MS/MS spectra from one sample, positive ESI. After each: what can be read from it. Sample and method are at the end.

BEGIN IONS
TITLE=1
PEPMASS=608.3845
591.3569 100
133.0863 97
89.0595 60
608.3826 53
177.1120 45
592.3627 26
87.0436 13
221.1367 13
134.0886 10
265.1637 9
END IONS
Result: [M+NH4]+ of C26H54O14, probably HO-PEG13-OH, OCCOCCOCCOCCOCCOCCOCCOCCOCCOCCOCCOCCOCCO. tR 2.1 min.
Peak formulas, by exact mass: 87.0436 C4H7O2+ | 89.0595 C4H9O2+ (piece *CCOCCO) | 133.0863 C6H13O3+ (piece *CCOCCOCCO) | 177.1120 C8H17O4+ (piece *CCOCCOCCOCCO) | 265.1637 C12H25O6+ (piece *CCOCCOCCOCCOCCOCCO) | 591.3569 C26H55O14+ | 608.3826 C26H58NO14+ (precursor)
Ranked candidates for C26H54O14 [M+NH4]+: HO-PEG13-OH, OCCOCCOCCOCCOCCOCCOCCOCCOCCOCCOCCOCCOCCO, p=86% | something else, p=14%

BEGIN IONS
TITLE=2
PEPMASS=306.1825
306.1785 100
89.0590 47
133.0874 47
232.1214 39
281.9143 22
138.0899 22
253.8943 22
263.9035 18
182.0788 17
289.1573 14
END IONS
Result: Neutral losses: NH3 to 289.1573. Fragments with one fitting formula: 89.0590 C4H9O2+. Possible markers: 89.0590 (polyethylene glycol unit). tR 2.1 min.

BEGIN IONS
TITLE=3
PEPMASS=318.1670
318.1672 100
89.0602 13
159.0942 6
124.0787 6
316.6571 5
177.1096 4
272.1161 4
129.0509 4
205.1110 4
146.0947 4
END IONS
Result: Ion formula probably C16H25NNaO4+. tR 2.1 min.

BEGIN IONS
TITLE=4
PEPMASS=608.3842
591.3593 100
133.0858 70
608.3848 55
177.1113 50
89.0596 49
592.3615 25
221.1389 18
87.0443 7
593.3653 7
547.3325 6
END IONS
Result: [M+NH4]+ of C26H54O14, probably HO-PEG13-OH, OCCOCCOCCOCCOCCOCCOCCOCCOCCOCCOCCOCCOCCO. tR 2.1 min.
Peak formulas, by exact mass: 87.0443 C4H7O2+ | 89.0596 C4H9O2+ (piece *CCOCCO) | 133.0858 C6H13O3+ (piece *CCOCCOCCO) | 177.1113 C8H17O4+ (piece *CCOCCOCCOCCO) | 221.1389 C10H21O5+ (piece *CCOCCOCCOCCOCCO) | 547.3325 C24H51O13+ (piece *OCCOCCOCCOCCOCCOCCOCCOCCOCCOCCOCCOCCO) | 591.3593 C26H55O14+ | 608.3848 C26H58NO14+ (precursor)
Ranked candidates for C26H54O14 [M+NH4]+: HO-PEG13-OH, OCCOCCOCCOCCOCCOCCOCCOCCOCCOCCOCCOCCOCCO, p=86% | something else, p=14%

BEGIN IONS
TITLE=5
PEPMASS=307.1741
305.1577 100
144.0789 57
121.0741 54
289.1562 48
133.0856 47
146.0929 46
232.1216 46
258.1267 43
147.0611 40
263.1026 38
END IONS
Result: Not annotated. tR 2.1 min.

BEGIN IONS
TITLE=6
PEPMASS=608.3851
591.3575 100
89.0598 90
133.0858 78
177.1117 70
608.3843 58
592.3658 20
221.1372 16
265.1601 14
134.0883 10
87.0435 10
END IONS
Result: [M+NH4]+ of C26H54O14, probably HO-PEG13-OH, OCCOCCOCCOCCOCCOCCOCCOCCOCCOCCOCCOCCOCCO. tR 2.1 min.
Peak formulas, by exact mass: 87.0435 C4H7O2+ | 89.0598 C4H9O2+ (piece *CCOCCO) | 133.0858 C6H13O3+ (piece *CCOCCOCCO) | 177.1117 C8H17O4+ (piece *CCOCCOCCOCCO) | 221.1372 C10H21O5+ (piece *CCOCCOCCOCCOCCO) | 265.1601 C19H21O+ | 591.3575 C26H55O14+ | 608.3843 C26H58NO14+ (precursor)
Ranked candidates for C26H54O14 [M+NH4]+: HO-PEG13-OH, OCCOCCOCCOCCOCCOCCOCCOCCOCCOCCOCCOCCOCCO, p=86% | something else, p=14%

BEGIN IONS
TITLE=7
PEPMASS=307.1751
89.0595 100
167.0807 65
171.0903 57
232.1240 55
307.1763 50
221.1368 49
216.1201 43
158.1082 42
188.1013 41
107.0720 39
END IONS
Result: Fragments with one fitting formula: 89.0595 C4H9O2+. Possible markers: 89.0595 (polyethylene glycol unit). tR 2.1 min.

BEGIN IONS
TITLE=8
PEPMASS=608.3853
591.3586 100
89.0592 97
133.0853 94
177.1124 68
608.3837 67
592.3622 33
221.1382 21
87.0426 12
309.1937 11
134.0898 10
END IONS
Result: [M+NH4]+ of C26H54O14, probably HO-PEG13-OH, OCCOCCOCCOCCOCCOCCOCCOCCOCCOCCOCCOCCOCCO. tR 2.2 min.
Peak formulas, by exact mass: 89.0592 C4H9O2+ (piece *CCOCCO) | 133.0853 C6H13O3+ (piece *CCOCCOCCO) | 177.1124 C8H17O4+ (piece *CCOCCOCCOCCO) | 221.1382 C10H21O5+ (piece *CCOCCOCCOCCOCCO) | 309.1937 C17H27NO4+• | 591.3586 C26H55O14+ | 608.3837 C26H58NO14+ (precursor)
Ranked candidates for C26H54O14 [M+NH4]+: HO-PEG13-OH, OCCOCCOCCOCCOCCOCCOCCOCCOCCOCCOCCOCCOCCO, p=86% | something else, p=14%

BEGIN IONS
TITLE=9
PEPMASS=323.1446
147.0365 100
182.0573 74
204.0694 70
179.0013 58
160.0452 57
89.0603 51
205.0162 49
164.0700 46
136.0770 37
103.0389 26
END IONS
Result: Fragments with one fitting formula: 103.0389 C4H7O3+, 89.0603 C4H9O2+. Possible markers: 89.0603 (polyethylene glycol unit). tR 2.2 min.

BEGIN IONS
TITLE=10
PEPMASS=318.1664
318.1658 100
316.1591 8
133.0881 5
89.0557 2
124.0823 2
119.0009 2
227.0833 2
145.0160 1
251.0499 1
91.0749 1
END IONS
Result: Ion formula probably C13H24N3O6+. This spectrum alone may not be enough to confirm it. tR 2.2 min.

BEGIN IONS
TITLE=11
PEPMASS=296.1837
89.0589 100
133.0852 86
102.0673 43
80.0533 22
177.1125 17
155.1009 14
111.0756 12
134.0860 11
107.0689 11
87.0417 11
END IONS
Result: Ion formula probably C16H26NO4+. A better scan would help confirm this. tR 2.2 min.

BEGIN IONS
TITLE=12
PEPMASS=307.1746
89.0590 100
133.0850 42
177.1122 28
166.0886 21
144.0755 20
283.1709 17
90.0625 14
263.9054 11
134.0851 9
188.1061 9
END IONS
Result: Fragments with one fitting formula: 89.0590 C4H9O2+. Possible markers: 89.0590 (polyethylene glycol unit). Formula candidates: C14H27O7+, score 0.21. tR 2.2 min.

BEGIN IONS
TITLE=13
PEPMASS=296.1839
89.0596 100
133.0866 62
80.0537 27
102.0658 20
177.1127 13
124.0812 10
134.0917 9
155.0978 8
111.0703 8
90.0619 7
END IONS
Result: Ion formula probably C16H26NO4+. A better scan would help confirm this. tR 2.2 min.

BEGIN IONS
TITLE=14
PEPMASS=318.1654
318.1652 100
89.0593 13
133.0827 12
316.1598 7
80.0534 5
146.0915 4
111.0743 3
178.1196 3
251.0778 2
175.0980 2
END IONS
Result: Fragments with one fitting formula: 146.0915 C5H12N3O2+, 89.0593 C4H9O2+. Possible markers: 89.0593 (polyethylene glycol unit). tR 2.2 min.

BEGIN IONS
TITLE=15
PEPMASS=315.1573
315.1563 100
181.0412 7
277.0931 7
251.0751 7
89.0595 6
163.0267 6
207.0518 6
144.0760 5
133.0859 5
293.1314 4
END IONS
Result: Fragments with one fitting formula: 144.0760 C5H10N3O2+, 89.0595 C4H9O2+. Possible markers: 89.0595 (polyethylene glycol unit). tR 2.2 min.

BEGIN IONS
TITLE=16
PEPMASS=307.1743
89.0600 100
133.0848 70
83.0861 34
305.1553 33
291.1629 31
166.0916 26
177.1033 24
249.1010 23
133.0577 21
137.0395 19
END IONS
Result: Fragments with one fitting formula: 89.0600 C4H9O2+, 83.0861 C6H11+. Possible markers: 89.0600 (polyethylene glycol unit). Formula candidates: C14H27O7+, score 0.17. tR 2.2 min.

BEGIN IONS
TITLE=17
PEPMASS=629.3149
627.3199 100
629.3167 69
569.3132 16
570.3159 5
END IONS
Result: Ion formula probably C26H54KO14+. Another ion of the same compound would help confirm this. tR 2.2 min.

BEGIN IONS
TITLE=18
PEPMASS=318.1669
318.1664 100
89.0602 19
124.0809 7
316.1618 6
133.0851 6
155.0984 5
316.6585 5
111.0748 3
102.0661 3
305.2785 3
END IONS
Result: Fragments with one fitting formula: 89.0602 C4H9O2+. Possible markers: 89.0602 (polyethylene glycol unit). tR 2.2 min.

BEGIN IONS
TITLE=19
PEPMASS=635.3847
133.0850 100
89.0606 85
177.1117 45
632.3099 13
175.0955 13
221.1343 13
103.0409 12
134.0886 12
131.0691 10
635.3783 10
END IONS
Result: [M+H]+ of C28H58O15, probably HO-PEG14-OH, OCCOCCOCCOCCOCCOCCOCCOCCOCCOCCOCCOCCOCCOCCO. tR 2.2 min.
Peak formulas, by exact mass: 89.0606 C4H9O2+ (piece *CCOCCO) | 131.0691 C6H11O3+ | 133.0850 C6H13O3+ (piece *CCOCCOCCO) | 175.0955 C8H15O4+ | 177.1117 C8H17O4+ (piece *CCOCCOCCOCCO) | 635.3783 C28H59O15+ (precursor)
Ranked candidates for C28H58O15 [M+H]+: HO-PEG14-OH, OCCOCCOCCOCCOCCOCCOCCOCCOCCOCCOCCOCCOCCOCCO, p=85% | something else, p=15%

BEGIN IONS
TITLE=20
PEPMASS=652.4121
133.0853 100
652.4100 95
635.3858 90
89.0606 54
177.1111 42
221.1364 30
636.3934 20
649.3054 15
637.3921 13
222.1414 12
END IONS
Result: [M+NH4]+ of C28H58O15, probably HO-PEG14-OH, OCCOCCOCCOCCOCCOCCOCCOCCOCCOCCOCCOCCOCCOCCO. tR 2.2 min.
Peak formulas, by exact mass: 89.0606 C4H9O2+ (piece *CCOCCO) | 133.0853 C6H13O3+ (piece *CCOCCOCCO) | 177.1111 C8H17O4+ (piece *CCOCCOCCOCCO) | 635.3858 C28H59O15+ | 652.4100 C28H62NO15+ (precursor)
Ranked candidates for C28H58O15 [M+NH4]+: HO-PEG14-OH, OCCOCCOCCOCCOCCOCCOCCOCCOCCOCCOCCOCCOCCOCCO, p=80% | something else, p=20%

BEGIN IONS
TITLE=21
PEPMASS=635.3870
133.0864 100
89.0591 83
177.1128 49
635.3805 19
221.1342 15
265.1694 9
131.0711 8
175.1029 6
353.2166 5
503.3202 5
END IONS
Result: [M+H]+ of C28H58O15; best candidate, uncertain: HO-PEG14-OH, OCCOCCOCCOCCOCCOCCOCCOCCOCCOCCOCCOCCOCCOCCO. tR 2.3 min.
Peak formulas, by exact mass: 89.0591 C4H9O2+ | 131.0711 C6H11O3+ | 133.0864 C6H13O3+ | 177.1128 C8H17O4+ | 353.2166 C16H33O8+ | 503.3202 C26H47O9+ | 635.3805 C28H59O15+ (precursor)
Ranked candidates for C28H58O15 [M+H]+: HO-PEG14-OH, OCCOCCOCCOCCOCCOCCOCCOCCOCCOCCOCCOCCOCCOCCO, p=64% | something else, p=36%

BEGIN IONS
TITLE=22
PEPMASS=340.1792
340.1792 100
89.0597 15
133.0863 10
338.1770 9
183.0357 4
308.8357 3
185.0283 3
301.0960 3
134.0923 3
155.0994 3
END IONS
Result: Fragments with one fitting formula: 133.0863 C6H13O3+, 89.0597 C4H9O2+. Possible markers: 133.0863 (polyethylene glycol unit), 89.0597 (polyethylene glycol unit). tR 2.3 min.

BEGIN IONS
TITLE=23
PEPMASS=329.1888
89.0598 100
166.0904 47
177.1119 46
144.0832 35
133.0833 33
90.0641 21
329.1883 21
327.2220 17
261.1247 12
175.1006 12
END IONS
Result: Fragments with one fitting formula: 89.0598 C4H9O2+. Possible markers: 89.0598 (polyethylene glycol unit). tR 2.3 min.

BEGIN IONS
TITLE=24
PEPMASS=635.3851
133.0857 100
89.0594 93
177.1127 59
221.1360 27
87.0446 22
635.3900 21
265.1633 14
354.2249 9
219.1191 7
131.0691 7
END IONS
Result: [M+H]+ of C28H58O15, probably HO-PEG14-OH, OCCOCCOCCOCCOCCOCCOCCOCCOCCOCCOCCOCCOCCOCCO. tR 2.3 min.
Peak formulas, by exact mass: 87.0446 C4H7O2+ | 89.0594 C4H9O2+ (piece *CCOCCO) | 133.0857 C6H13O3+ (piece *CCOCCOCCO) | 177.1127 C8H17O4+ (piece *CCOCCOCCOCCO) | 265.1633 C12H25O6+ (piece *CCOCCOCCOCCOCCOCCO) | 635.3900 C28H59O15+ (precursor)
Ranked candidates for C28H58O15 [M+H]+: HO-PEG14-OH, OCCOCCOCCOCCOCCOCCOCCOCCOCCOCCOCCOCCOCCOCCO, p=78% | something else, p=22%

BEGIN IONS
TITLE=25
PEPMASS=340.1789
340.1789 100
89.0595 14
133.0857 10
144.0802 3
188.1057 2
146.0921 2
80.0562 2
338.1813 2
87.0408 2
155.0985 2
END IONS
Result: Ion formula probably C14H30NO6S+. tR 2.3 min.
Peak formulas, by exact mass: 89.0595 C4H9O2+ | 133.0857 C6H13O3+ | 144.0802 C10H10N+ | 188.1057 C12H14NO+ | 340.1789 C14H30NO6S+ (precursor)

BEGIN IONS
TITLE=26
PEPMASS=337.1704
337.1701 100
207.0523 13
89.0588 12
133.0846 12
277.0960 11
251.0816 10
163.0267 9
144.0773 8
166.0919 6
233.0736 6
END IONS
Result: Fragments with one fitting formula: 89.0588 C4H9O2+. Possible markers: 89.0588 (polyethylene glycol unit). tR 2.3 min.

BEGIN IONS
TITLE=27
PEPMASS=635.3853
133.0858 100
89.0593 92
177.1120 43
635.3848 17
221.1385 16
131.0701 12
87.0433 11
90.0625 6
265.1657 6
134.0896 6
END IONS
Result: [M+H]+ of C28H58O15, probably HO-PEG14-OH, OCCOCCOCCOCCOCCOCCOCCOCCOCCOCCOCCOCCOCCOCCO. tR 2.3 min.
Peak formulas, by exact mass: 87.0433 C4H7O2+ | 89.0593 C4H9O2+ (piece *CCOCCO) | 131.0701 C6H11O3+ | 133.0858 C6H13O3+ (piece *CCOCCOCCO) | 177.1120 C8H17O4+ (piece *CCOCCOCCOCCO) | 221.1385 C10H21O5+ (piece *CCOCCOCCOCCOCCO) | 265.1657 C12H25O6+ (piece *CCOCCOCCOCCOCCOCCO) | 635.3848 C28H59O15+ (precursor)
Ranked candidates for C28H58O15 [M+H]+: HO-PEG14-OH, OCCOCCOCCOCCOCCOCCOCCOCCOCCOCCOCCOCCOCCOCCO, p=80% | something else, p=20%

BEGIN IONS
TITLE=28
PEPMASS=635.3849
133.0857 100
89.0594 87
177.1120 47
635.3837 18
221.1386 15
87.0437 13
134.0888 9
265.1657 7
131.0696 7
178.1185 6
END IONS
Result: [M+H]+ of C28H58O15, probably HO-PEG14-OH, OCCOCCOCCOCCOCCOCCOCCOCCOCCOCCOCCOCCOCCOCCO. tR 2.3 min.
Peak formulas, by exact mass: 87.0437 C4H7O2+ | 89.0594 C4H9O2+ (piece *CCOCCO) | 131.0696 C6H11O3+ | 133.0857 C6H13O3+ (piece *CCOCCOCCO) | 177.1120 C8H17O4+ (piece *CCOCCOCCOCCO) | 221.1386 C10H21O5+ (piece *CCOCCOCCOCCOCCO) | 265.1657 C12H25O6+ (piece *CCOCCOCCOCCOCCOCCO) | 635.3837 C28H59O15+ (precursor)
Ranked candidates for C28H58O15 [M+H]+: HO-PEG14-OH, OCCOCCOCCOCCOCCOCCOCCOCCOCCOCCOCCOCCOCCOCCO, p=80% | something else, p=20%

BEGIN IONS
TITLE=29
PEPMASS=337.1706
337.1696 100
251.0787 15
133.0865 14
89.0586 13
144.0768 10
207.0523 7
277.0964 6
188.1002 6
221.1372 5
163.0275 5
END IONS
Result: Fragments with one fitting formula: 133.0865 C6H13O3+, 89.0586 C4H9O2+. Possible markers: 133.0865 (polyethylene glycol unit), 89.0586 (polyethylene glycol unit). tR 2.3 min.

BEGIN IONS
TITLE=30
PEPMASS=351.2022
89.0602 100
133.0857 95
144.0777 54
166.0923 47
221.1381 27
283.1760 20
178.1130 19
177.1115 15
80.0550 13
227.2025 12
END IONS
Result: Ion formula probably C16H31O8+. A better scan would help confirm this. tR 2.4 min.
Peak formulas, by exact mass: 89.0602 C4H9O2+ | 133.0857 C6H13O3+ | 177.1115 C8H17O4+ | 221.1381 C10H21O5+ | 283.1760 C12H27O7+

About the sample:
Source: Homo sapiens
Instrument: maXis
Study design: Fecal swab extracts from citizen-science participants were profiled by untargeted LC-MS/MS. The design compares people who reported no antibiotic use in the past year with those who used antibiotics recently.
Material: feces (swab extract)
Extract: 90% ethanol
Method: RP C18 LC-MS/MS positive, maXis qTOF
Dataset: AMG 500 antibiotics 09222016
